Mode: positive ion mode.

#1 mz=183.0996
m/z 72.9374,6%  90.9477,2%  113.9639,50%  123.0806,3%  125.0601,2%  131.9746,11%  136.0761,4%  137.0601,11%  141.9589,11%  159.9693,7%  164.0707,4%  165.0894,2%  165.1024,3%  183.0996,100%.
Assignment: Reads as inorganic or metal-containing ion. RT = 0.9 min

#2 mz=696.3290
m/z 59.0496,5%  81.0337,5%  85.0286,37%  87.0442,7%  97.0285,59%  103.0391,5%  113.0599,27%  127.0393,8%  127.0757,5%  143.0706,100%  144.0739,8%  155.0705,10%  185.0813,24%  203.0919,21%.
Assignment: C27H54NO19+; most likely C27H50O19 as [M+NH4]+. No structure assigned. RT = 1.0 min.
Peaks: 59.0496 C3H7O+ | 81.0337 C5H5O+ | 85.0286 C4H5O2+ | 87.0442 C4H7O2+ | 97.0285 C5H5O2+ | 103.0391 C4H7O3+ | 113.0599 C6H9O2+ | 127.0393 C6H7O3+ | 127.0757 C7H11O2+ | 143.0706 C7H11O3+ | 155.0705 C8H11O3+ | 185.0813 C9H13O4+ | 203.0919 C9H15O5+

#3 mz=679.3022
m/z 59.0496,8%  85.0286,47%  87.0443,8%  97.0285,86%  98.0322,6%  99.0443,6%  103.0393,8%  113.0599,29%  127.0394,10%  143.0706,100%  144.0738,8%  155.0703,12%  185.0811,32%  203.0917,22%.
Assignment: Best ion formula, uncertain: C27H51O19+. Another ion of the same compound would help confirm this. RT = 1.0 min.
Peaks: 59.0496 C3H7O+ | 85.0286 C4H5O2+ | 87.0443 C4H7O2+ | 97.0285 C5H5O2+ | 99.0443 C5H7O2+ | 103.0393 C4H7O3+ | 113.0599 C6H9O2+ | 127.0394 C6H7O3+ | 143.0706 C7H11O3+ | 155.0703 C8H11O3+ | 185.0811 C9H13O4+ | 203.0917 C9H15O5+

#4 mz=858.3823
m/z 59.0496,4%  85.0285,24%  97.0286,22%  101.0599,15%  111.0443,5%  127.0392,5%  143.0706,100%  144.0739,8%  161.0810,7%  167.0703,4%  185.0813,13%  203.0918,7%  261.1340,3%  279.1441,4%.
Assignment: Best ion formula, uncertain: C33H64NO24+. RT = 1.1 min.
Peaks: 59.0496 C3H7O+ | 85.0285 C4H5O2+ | 97.0286 C5H5O2+ | 101.0599 C5H9O2+ | 111.0443 C6H7O2+ | 127.0392 C6H7O3+ | 143.0706 C7H11O3+ | 161.0810 C7H13O4+ | 185.0813 C9H13O4+ | 203.0918 C9H15O5+ | 279.1441 C12H23O7+

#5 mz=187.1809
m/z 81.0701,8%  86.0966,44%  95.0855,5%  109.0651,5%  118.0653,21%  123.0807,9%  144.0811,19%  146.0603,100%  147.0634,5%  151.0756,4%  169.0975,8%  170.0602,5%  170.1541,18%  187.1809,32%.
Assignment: C10H23N2O+; most likely C10H22N2O as [M+H]+. No structure assigned. Some main peaks are unassigned, so the spectrum may be mixed. RT = 1.1 min

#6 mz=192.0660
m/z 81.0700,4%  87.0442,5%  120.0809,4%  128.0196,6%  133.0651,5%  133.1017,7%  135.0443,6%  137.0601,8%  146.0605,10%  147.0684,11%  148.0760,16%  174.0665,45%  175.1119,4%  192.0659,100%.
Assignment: C10H10NO3+; most likely C10H9NO3 as [M+H]+. No structure assigned. RT = 1.1 min.
Peaks: 87.0442 C4H7O2+ | 120.0809 C8H10N+ | 133.0651 C9H9O+ | 135.0443 C8H7O2+ | 137.0601 C8H9O2+ | 146.0605 C9H8NO+ | 147.0684 C9H9NO+• | 148.0760 C9H10NO+ | 192.0659 precursor

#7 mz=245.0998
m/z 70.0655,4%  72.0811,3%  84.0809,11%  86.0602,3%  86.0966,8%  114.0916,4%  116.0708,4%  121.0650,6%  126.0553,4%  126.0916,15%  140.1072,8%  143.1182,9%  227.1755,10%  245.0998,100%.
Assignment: Small ions: 140.1072 C8H14NO+, 126.0916 C7H12NO+, 126.0553 C6H8NO2+, 121.0650 C8H9O+, 116.0708 C5H10NO2+, 114.0916 C6H12NO+, 86.0966 C5H12N+, 86.0602 C4H8NO+, 84.0809 C5H10N+, 72.0811 C4H10N+, 70.0655 C4H8N+. Often a marker: 86.0966 (leucine or isoleucine immonium), 84.0809 (lysine or pipecolate immonium), 70.0655 (proline immonium); isomers are possible. RT = 0.9 min

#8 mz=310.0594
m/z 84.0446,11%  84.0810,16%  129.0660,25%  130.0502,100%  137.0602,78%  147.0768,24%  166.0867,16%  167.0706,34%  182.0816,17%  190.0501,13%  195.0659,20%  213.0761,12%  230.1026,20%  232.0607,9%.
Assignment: Precursor loses SO3 to 230.1026. Small ions: 137.0602 C8H9O2+, 130.0502 C5H8NO3+, 129.0660 C5H9N2O2+, 84.0810 C5H10N+, 84.0446 C4H6NO+. Often a marker: 84.0810 (lysine or pipecolate immonium); isomers are possible. Ranked ion formulas (unconfirmed): C13H13ClN3O4+ (score 0.10, explains 87%). RT = 1.0 min

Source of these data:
Source: Homo sapiens
MS platform: Q Exactive
Study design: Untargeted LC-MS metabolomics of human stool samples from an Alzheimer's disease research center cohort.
Material: stool
Project: U19 Stanford ADRC Samples
Keywords: metabolomics, stool samples
Repository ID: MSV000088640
